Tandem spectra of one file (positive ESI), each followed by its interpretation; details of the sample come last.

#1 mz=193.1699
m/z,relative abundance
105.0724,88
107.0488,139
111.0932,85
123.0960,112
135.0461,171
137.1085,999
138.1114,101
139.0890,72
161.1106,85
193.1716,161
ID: Ion C12H21N2+, likely [M+H]+ of C12H20N2; structure open. A better scan would help confirm this. (p = 0.77). Elutes at 64 s.
Fragment ions: 193.1716 = C12H21N2+ precursor; 137.1085 = C8H13N2+; 111.0932 = C6H11N2+

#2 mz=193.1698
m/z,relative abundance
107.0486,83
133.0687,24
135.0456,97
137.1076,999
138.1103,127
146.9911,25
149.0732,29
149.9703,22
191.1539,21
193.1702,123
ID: Ion C12H21N2+, likely [M+H]+ of C12H20N2; structure open. A better scan would help confirm this. (p = 0.77). Elutes at 69 s.
Fragment ions: 193.1702 = C12H21N2+ precursor; 137.1076 = C8H13N2+

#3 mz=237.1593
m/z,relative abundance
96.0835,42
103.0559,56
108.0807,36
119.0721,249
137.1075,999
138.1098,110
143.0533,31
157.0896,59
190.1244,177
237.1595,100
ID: Best ion formula, uncertain: C13H21N2O2+. (p = 0.81). Elutes at 89 s.
Fragment ions: 237.1595 = C13H21N2O2+ precursor; 190.1244 = C12H16NO+; 137.1075 = C8H13N2+; 103.0559 = C8H7+

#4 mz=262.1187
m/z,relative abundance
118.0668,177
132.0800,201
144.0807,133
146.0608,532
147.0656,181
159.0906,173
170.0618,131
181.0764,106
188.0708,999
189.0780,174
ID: Tentatively Glycyl-tryptophan, NCC(=O)NC(Cc1c[nH]c2ccccc12)C(=O)O or a related isomer (C13H15N3O3, [M+H]+). Class: Carboxylic acids and derivatives. (p = 0.66). Elutes at 97 s.
Candidates for C13H15N3O3 [M+H]+, with the chance of each: Glycyl-tryptophan, NCC(=O)NC(Cc1c[nH]c2ccccc12)C(=O)O, p=66%; not listed, p=34%
Fragment ions: 188.0708 = C11H10NO2+; 181.0764 = C12H9N2+; 170.0618 = C11H8NO+; 146.0608 = C9H8NO+; 144.0807 = C10H10N+; 132.0800 = C9H10N+; 118.0668 = C8H8N+

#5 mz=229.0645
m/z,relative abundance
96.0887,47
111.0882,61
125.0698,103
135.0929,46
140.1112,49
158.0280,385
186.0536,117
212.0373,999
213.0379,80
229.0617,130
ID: Best ion formula, uncertain: C9H13N2O3S+. This spectrum alone may not be enough to confirm it. (p = 0.64). Elutes at 117 s.
Fragment ions: 212.0373 = C9H10NO3S+; 158.0280 = C6H8NO2S+; 135.0929 = C8H11N2+; 125.0698 = C6H9N2O+

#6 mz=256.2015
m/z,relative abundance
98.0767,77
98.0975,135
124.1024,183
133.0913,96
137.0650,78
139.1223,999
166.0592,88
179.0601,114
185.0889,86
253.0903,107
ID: Low-mass fragments fit 98.0975 C6H12N+. Elutes at 125 s.

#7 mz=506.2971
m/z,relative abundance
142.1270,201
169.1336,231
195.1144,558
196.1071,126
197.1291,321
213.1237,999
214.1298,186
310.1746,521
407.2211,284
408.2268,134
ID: Best ion formula, uncertain: C25H40N5O6+. (p = 0.58). Elutes at 138 s.
Fragment ions: 407.2211 = C21H31N2O6+; 213.1237 = C10H17N2O3+; 197.1291 = C10H17N2O2+; 196.1071 = C9H14N3O2+; 195.1144 = C10H15N2O2+; 169.1336 = C9H17N2O+

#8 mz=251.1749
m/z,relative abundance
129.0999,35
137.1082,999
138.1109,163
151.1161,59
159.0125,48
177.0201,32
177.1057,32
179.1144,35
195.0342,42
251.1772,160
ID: Ion C14H23N2O2+, likely [M+H]+ of C14H22N2O2; structure open. (p = 0.75). Elutes at 155 s.
Fragment ions: 251.1772 = C14H23N2O2+ precursor; 137.1082 = C8H13N2+

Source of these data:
Organism or sample type: Bacillus subtilis
Mass spectrometer: maXis
Genotype: morphotype S
Strain: EA-CB0015
Data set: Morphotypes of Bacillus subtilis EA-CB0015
